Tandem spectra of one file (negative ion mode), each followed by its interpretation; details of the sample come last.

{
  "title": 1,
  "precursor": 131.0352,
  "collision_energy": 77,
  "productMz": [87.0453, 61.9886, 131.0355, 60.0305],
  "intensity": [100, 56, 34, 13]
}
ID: Best ion formula, uncertain: C5H7O4-. Estimated probability 0.89. Elutes at 11.4 min.
Peaks: m/z 87.0453 C4H7O2- loss of CO2 | m/z 131.0355 C5H7O4- (precursor)

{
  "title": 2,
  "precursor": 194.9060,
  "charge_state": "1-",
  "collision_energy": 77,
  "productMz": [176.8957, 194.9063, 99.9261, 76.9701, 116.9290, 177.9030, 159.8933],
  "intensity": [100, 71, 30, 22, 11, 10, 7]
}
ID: Reads as inorganic or metal-containing ion. Estimated probability 0.80. Elutes at 11.4 min.

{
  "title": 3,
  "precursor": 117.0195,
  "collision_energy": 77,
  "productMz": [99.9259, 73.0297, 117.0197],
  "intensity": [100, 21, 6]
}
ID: Ion formula C4H5O4-; adduct and structure open. The spectrum may be mixed. Elutes at 11.4 min.

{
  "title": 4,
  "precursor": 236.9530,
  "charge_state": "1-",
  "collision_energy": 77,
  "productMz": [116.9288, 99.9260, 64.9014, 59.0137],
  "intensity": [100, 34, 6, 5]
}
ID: Reads as inorganic or metal-containing ion. A better scan would help confirm this. Estimated probability 0.78. Elutes at 11.4 min.

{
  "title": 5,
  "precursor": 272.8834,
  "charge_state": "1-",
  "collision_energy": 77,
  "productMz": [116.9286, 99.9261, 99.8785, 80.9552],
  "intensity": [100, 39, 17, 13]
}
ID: Reads as inorganic or metal-containing ion. Estimated probability 0.65. Elutes at 11.4 min.

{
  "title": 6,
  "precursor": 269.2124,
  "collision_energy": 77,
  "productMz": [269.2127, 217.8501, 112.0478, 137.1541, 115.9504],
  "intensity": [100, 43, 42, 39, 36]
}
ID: Ion formula C16H29O3-; adduct and structure open. May be an in-source fragment. Some main peaks are unassigned, so the spectrum may be mixed. Elutes at 11.4 min.

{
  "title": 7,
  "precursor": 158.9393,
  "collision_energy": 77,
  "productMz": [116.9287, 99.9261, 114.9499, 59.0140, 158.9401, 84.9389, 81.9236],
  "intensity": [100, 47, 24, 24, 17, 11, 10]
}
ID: Reads as inorganic or metal-containing ion. Estimated probability 0.80. Elutes at 11.4 min.

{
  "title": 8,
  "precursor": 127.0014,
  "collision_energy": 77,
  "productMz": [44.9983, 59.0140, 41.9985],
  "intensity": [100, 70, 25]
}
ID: Reads as salt cluster ion (C3H4O4Na-). Estimated probability 0.97. Elutes at 11.4 min.

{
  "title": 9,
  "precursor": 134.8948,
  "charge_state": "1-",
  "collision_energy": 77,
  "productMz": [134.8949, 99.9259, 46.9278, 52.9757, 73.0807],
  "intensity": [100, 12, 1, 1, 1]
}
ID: Reads as inorganic or metal-containing ion. Estimated probability 0.65. Elutes at 11.4 min.

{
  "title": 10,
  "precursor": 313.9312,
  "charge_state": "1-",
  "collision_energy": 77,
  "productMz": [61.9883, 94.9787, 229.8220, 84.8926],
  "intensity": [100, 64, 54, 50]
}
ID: Reads as inorganic or metal-containing ion. Estimated probability 0.65. Elutes at 11.4 min.

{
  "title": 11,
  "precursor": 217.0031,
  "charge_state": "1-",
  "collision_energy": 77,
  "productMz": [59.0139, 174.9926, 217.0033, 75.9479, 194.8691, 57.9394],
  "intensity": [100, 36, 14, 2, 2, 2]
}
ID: Losses from the precursor: C2H2O to 174.9926. Formula candidates: C4H11O6P2- 0.49; C5H5N4O4S- 0.11. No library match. Elutes at 11.4 min.

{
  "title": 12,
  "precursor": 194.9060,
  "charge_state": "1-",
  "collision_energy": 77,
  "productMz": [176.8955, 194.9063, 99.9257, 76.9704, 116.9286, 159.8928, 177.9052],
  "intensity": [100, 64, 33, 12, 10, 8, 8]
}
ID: Reads as inorganic or metal-containing ion. Estimated probability 0.80. Elutes at 11.5 min.

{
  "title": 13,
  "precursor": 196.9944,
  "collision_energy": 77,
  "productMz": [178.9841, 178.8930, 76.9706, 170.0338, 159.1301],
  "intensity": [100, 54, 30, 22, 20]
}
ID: Reads as inorganic or metal-containing ion. A better scan would help confirm this. Estimated probability 0.78. Elutes at 11.5 min.

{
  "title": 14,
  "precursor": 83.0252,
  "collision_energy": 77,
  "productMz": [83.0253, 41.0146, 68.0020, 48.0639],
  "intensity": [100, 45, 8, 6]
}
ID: Best ion formula, uncertain: C3H3N2O-. Estimated probability 0.66. Elutes at 11.5 min.
Peaks: m/z 68.0020 C2N2O-• | m/z 83.0253 C3H3N2O- (precursor)

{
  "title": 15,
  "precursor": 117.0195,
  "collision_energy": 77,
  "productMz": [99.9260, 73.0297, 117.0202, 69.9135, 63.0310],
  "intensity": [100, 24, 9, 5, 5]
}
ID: Reads as inorganic or metal-containing ion. Estimated probability 0.80. The spectrum may be mixed. Elutes at 11.5 min.

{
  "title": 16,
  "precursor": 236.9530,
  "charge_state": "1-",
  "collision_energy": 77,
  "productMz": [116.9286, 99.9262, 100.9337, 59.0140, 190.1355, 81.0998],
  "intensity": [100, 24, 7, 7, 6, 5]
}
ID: Reads as inorganic or metal-containing ion. A better scan would help confirm this. Estimated probability 0.78. Elutes at 11.5 min.

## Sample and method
Mass spectrometer: Thermo Orbitrap Exploris 240
Run type: blank
Sample: material: Bacterial cells
Dataset: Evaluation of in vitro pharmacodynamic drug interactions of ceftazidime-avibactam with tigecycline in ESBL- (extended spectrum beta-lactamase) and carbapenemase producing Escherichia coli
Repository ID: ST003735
